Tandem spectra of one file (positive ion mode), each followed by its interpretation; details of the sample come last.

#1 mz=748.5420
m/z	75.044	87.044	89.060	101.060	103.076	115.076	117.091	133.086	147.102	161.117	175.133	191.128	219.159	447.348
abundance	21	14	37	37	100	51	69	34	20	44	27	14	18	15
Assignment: Likely formula C36H74O14 ([M+NH4]+, ion C36H78NO14+). Class: Organooxygen compounds. Elutes at 533 s.
Peak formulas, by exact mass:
  219.159 C11H23O4+
  191.128 C9H19O4+
  175.133 C9H19O3+
  161.117 C8H17O3+
  147.102 C7H15O3+
  133.086 C6H13O3+
  117.091 C6H13O2+
  115.076 C6H11O2+
  103.076 C5H11O2+
  101.060 C5H9O2+
  89.060 C4H9O2+
  87.044 C4H7O2+
  75.044 C3H7O2+

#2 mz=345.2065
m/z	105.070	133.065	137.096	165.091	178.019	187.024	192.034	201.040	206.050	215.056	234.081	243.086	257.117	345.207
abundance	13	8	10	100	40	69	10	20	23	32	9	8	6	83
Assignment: Ion formula C21H29O4+; adduct and structure open. Elutes at 534 s.

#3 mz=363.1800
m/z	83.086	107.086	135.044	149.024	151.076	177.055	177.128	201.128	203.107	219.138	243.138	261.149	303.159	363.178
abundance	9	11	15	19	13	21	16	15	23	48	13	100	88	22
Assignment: Likely formula C20H26O6 ([M+H]+, ion C20H27O6+). Elutes at 536 s.
Peak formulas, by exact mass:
  363.178 C20H27O6+ (precursor)
  303.159 C18H23O4+ (loss of C2H4O2)
  261.149 C16H21O3+
  243.138 C16H19O2+
  219.138 C14H19O2+
  203.107 C13H15O2+
  201.128 C14H17O+
  177.128 C12H17O+
  177.055 C10H9O3+
  151.076 C9H11O2+
  149.024 C8H5O3+
  135.044 C8H7O2+
  107.086 C8H11+
  83.086 C6H11+

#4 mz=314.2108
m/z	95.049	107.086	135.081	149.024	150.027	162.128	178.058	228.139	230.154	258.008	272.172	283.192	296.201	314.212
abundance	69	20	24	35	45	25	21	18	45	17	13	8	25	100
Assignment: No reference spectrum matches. No confident formula. Precursor loses H2O to 296.201. Small ions: 162.128 C11H16N+, 135.081 C9H11O+, 107.086 C8H11+, 95.049 C6H7O+. Elutes at 536 s.

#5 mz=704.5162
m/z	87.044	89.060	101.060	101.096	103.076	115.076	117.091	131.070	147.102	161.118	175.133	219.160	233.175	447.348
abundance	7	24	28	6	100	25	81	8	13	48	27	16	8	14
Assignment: Likely formula C34H70O13 ([M+NH4]+, ion C34H74NO13+). Class: Organooxygen compounds. Elutes at 538 s.
Peak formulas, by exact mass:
  233.175 C12H25O4+
  219.160 C11H23O4+
  175.133 C9H19O3+
  161.118 C8H17O3+
  147.102 C7H15O3+
  131.070 C6H11O3+
  117.091 C6H13O2+
  115.076 C6H11O2+
  103.076 C5H11O2+
  101.096 C6H13O+
  101.060 C5H9O2+
  89.060 C4H9O2+
  87.044 C4H7O2+

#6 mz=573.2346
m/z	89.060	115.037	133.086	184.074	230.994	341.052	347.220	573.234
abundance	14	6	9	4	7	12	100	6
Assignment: Tentatively the lipid SQMG 16:3 (C25H42O11S, [M+Na]+). Another ion of the same compound would help confirm this. Elutes at 539 s.
Peak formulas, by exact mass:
  573.234 C25H42NaO11S+ (precursor)
  347.220 C19H32NaO4+
  341.052 C9H18NaO10S+
  133.086 C6H13O3+
  115.037 C3H8NaO3+
  89.060 C4H9O2+

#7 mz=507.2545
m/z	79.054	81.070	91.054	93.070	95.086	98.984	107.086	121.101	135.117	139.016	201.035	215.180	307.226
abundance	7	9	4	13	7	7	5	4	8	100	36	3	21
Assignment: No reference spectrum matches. No confident formula. Small ions: 135.117 C10H15+, 107.086 C8H11+, 95.086 C7H11+, 93.070 C7H9+, 81.070 C6H9+, 79.054 C6H7+. Elutes at 540 s.

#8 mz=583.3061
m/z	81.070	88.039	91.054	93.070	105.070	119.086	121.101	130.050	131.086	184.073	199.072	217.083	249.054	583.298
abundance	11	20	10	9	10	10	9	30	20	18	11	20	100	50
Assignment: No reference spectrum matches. No confident formula. Small ions: 131.086 C10H11+, 130.050 C5H8NO3+, 121.101 C9H13+, 119.086 C9H11+, 105.070 C8H9+, 93.070 C7H9+, 91.054 C7H7+, 88.039 C3H6NO2+, 81.070 C6H9+. Elutes at 542 s.

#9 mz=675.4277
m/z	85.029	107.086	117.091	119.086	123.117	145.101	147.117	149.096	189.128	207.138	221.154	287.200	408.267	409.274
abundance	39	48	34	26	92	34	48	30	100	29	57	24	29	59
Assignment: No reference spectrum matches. Formula candidates: C42H59O7+ (100% of fragment height). Small ions: 149.096 C10H13O+, 147.117 C11H15+, 145.101 C11H13+, 123.117 C9H15+, 119.086 C9H11+, 117.091 C6H13O2+, 107.086 C8H11+, 85.029 C4H5O2+. Elutes at 543 s.

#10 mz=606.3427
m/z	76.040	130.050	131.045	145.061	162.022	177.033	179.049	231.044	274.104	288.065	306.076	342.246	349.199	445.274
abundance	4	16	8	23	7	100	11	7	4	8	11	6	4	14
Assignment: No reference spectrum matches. No confident formula. Small ions: 145.061 C5H9N2O3+, 130.050 C5H8NO3+. Elutes at 544 s.

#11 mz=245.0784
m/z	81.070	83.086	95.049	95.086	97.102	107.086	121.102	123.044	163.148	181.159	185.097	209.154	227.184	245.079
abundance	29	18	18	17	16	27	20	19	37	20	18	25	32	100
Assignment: Ion formula C12H14NaO4+; adduct and structure open. This scan alone may not settle the call. Elutes at 544 s.
Peak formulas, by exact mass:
  245.079 C12H14NaO4+ (precursor)
  123.044 C7H7O2+
  121.102 C9H13+
  107.086 C8H11+
  95.086 C7H11+
  95.049 C6H7O+
  83.086 C6H11+
  81.070 C6H9+

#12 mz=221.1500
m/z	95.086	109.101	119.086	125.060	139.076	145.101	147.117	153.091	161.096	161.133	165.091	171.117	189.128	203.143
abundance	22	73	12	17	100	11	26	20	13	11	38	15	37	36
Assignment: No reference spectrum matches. No confident formula. Small ions: 109.101 C8H13+, 95.086 C7H11+. Elutes at 545 s.

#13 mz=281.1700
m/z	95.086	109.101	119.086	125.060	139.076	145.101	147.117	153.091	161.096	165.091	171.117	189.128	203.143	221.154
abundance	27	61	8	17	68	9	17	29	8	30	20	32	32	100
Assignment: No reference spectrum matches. No confident formula. Small ions: 147.117 C11H15+, 145.101 C11H13+, 119.086 C9H11+, 109.101 C8H13+, 95.086 C7H11+. Elutes at 546 s.

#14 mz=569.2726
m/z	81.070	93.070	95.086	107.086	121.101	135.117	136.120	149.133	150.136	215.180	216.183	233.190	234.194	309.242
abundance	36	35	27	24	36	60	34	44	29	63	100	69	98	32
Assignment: Ion formula C25H46O12P+; adduct and structure open. Class: Glycerophospholipids. This scan alone may not settle the call. Elutes at 546 s.
Peak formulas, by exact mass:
  309.242 C19H33O3+
  233.190 C16H25O+
  215.180 C16H23+
  149.133 C11H17+
  135.117 C10H15+
  121.101 C9H13+
  107.086 C8H11+
  95.086 C7H11+
  93.070 C7H9+
  81.070 C6H9+

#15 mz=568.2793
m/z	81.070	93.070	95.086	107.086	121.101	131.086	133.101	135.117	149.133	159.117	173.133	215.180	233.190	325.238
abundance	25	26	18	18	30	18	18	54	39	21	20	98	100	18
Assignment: Tentatively the lipid SQMG 16:3 (C25H42O11S, [M+NH4]+). Elutes at 548 s.
Peak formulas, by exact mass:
  325.238 C19H33O4+
  233.190 C16H25O+
  215.180 C16H23+
  173.133 C13H17+
  159.117 C12H15+
  149.133 C11H17+
  135.117 C10H15+
  133.101 C10H13+
  131.086 C10H11+
  121.101 C9H13+
  107.086 C8H11+
  95.086 C7H11+
  93.070 C7H9+
  81.070 C6H9+

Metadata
Organism: Pseudo-nitzschia galaxiae
Mass spectrometer: Q-Exactive
Run details: extract: unfiltered; material: culture dissolved organic matter
Data set: Pseudonitzschia Metabolomes
